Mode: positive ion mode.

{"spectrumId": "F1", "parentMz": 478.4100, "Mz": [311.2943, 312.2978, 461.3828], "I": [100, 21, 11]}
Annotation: The ion is C26H56NO6+. Much of the strong signal is not assigned to this ion. Elutes at 8.3 min.

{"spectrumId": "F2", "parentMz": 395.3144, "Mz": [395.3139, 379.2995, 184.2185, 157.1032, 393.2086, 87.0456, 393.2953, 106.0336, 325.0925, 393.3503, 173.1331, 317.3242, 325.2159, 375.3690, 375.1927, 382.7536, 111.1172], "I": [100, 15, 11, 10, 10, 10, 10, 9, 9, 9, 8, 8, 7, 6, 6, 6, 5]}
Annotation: Ion formula probably C24H43O4+. A better scan would help confirm this. Elutes at 8.3 min.

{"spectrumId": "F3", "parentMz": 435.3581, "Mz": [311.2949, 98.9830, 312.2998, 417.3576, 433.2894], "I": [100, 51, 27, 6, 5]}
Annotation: The ion is C24H52O4P+. Elutes at 8.3 min.

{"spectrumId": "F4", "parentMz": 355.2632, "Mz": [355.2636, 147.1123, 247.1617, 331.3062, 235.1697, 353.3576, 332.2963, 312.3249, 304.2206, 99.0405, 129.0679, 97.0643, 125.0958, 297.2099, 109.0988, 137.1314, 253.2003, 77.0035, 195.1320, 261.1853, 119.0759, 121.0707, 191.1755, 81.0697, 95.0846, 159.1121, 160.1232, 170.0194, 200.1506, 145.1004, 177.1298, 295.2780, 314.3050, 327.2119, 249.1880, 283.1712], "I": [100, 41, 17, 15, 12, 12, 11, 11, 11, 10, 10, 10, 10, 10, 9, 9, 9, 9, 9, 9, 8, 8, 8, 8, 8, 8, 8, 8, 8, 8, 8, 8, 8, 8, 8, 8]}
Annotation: Ion formula probably C24H35O2+. Elutes at 8.4 min.

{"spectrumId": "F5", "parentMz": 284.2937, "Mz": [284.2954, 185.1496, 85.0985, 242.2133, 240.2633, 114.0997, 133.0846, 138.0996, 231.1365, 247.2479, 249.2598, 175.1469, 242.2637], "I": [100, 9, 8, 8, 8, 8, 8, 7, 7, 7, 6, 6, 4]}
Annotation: Ion formula probably C18H38NO+. A better scan would help confirm this. Elutes at 8.4 min.

{"spectrumId": "F6", "parentMz": 371.3155, "Mz": [129.0546, 147.0634, 259.1891, 111.0420, 241.1804, 352.3557, 101.0585, 355.0685, 130.0594, 369.3157, 355.1894, 129.0304, 229.1955], "I": [100, 91, 22, 20, 11, 9, 8, 8, 6, 5, 5, 4, 4], "annotation": ["C6H9O3+", "", "C14H27O4+", "", "C14H25O3+", "", "C5H9O2+", "", "", "", "", "", ""]}
Annotation: The ion is C22H43O4+. A better scan would help confirm this. Elutes at 8.4 min.

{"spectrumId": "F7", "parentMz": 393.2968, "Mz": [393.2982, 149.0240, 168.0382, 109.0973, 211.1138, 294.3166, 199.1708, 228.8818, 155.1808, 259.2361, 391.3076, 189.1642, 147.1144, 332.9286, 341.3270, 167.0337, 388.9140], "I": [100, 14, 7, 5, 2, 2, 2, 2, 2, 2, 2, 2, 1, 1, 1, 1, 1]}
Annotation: The ion is C22H42NaO4+. A better scan would help confirm this. Elutes at 8.4 min.

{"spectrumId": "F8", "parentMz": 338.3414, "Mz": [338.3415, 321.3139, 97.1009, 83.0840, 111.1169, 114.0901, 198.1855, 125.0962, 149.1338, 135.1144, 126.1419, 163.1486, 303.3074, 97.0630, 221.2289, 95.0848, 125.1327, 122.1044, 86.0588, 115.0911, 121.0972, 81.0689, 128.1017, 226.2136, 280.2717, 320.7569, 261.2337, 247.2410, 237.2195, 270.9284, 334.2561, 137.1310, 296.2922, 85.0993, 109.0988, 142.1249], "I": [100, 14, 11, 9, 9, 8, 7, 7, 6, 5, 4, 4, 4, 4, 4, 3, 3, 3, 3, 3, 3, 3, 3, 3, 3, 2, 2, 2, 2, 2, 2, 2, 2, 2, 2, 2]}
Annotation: Tentatively the lipid FA 22:1 amide (C22H43NO, [M+H]+). Elutes at 8.5 min.

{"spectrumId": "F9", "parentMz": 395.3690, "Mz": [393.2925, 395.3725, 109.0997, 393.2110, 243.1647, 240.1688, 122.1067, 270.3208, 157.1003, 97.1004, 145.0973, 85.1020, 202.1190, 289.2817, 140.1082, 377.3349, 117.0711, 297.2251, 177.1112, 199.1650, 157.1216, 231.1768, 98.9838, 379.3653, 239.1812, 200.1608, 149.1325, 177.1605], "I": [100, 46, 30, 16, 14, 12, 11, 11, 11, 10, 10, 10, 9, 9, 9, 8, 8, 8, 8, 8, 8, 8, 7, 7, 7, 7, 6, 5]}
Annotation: Ion formula probably C29H47+. A better scan would help confirm this. Much of the strong signal is not assigned to this ion. Elutes at 8.5 min.

{"spectrumId": "F10", "parentMz": 411.3837, "Mz": [109.1005, 127.1137, 95.0825, 230.1753, 409.3361, 83.0820, 137.1352, 147.0798, 233.2284, 393.3563, 257.2272, 284.8132, 149.1301, 267.2797, 130.0760, 135.0774, 145.1219, 366.3768, 125.1347, 304.8146], "I": [100, 37, 11, 11, 10, 10, 9, 9, 9, 9, 8, 8, 8, 8, 7, 7, 7, 7, 7, 6], "annotation": ["C8H13+", "", "", "", "", "", "", "", "", "", "", "", "", "", "", "", "C8H17O2+", "", "", ""]}
Annotation: Ion formula probably C26H51O3+. Elutes at 8.5 min.
Candidates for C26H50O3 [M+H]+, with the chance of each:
  4-(oxolan-2-yl)butan-2-yl octadecanoate, CCCCCCCCCCCCCCCCCC(=O)OC(C)CCC1CCCO1 0.16
  6-(oxiran-2-yl)hexyl octadecanoate, CCCCCCCCCCCCCCCCCC(=O)OCCCCCCC1CO1 0.14
  none of these 0.70

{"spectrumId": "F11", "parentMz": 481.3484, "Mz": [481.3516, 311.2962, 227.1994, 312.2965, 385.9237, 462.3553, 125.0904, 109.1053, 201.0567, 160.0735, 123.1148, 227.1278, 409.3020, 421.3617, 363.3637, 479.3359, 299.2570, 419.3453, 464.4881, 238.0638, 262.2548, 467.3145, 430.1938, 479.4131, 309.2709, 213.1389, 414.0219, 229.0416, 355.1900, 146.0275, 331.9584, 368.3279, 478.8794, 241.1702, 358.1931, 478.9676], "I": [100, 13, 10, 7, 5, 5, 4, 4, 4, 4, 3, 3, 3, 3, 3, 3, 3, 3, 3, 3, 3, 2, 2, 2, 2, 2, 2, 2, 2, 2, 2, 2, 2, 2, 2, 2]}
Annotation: Ion formula probably C26H50NaO6+. Another ion of the same compound would help confirm this. Elutes at 8.5 min.

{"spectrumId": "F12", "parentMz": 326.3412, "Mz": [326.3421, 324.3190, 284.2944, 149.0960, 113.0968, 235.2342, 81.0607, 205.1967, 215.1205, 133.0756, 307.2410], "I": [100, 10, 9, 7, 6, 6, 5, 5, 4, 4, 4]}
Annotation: Ion formula probably C21H44NO+. A better scan would help confirm this. Elutes at 8.5 min.

{"spectrumId": "F13", "parentMz": 550.4312, "Mz": [311.2944, 312.2988, 550.4329], "I": [100, 24, 17], "annotation": ["C20H39O2+", "", "C29H60NO8+ precursor"]}
Annotation: Ion formula probably C29H60NO8+. Another ion of the same compound would help confirm this. Elutes at 8.5 min.

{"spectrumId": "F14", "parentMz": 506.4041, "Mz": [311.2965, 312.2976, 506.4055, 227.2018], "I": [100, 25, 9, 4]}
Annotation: Ion formula probably C27H56NO7+. Another ion of the same compound would help confirm this. Elutes at 8.5 min.

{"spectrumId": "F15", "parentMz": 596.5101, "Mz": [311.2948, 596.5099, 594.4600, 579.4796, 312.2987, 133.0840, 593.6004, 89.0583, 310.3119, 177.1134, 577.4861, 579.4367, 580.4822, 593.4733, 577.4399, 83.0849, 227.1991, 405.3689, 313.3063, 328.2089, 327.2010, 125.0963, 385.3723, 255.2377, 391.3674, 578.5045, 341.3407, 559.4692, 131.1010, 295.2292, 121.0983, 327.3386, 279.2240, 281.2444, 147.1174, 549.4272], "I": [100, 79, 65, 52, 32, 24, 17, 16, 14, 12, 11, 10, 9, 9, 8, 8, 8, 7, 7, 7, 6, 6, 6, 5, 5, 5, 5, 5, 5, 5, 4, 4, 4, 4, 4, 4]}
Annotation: Ion formula probably C32H70NO8+. A better scan would help confirm this. Elutes at 8.6 min.

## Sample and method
Species: Homo sapiens
Instrument: maXis
Study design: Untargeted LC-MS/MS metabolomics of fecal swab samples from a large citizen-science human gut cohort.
Material: feces
Extract: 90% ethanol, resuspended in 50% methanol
Data set: AmericanGut3K dataset
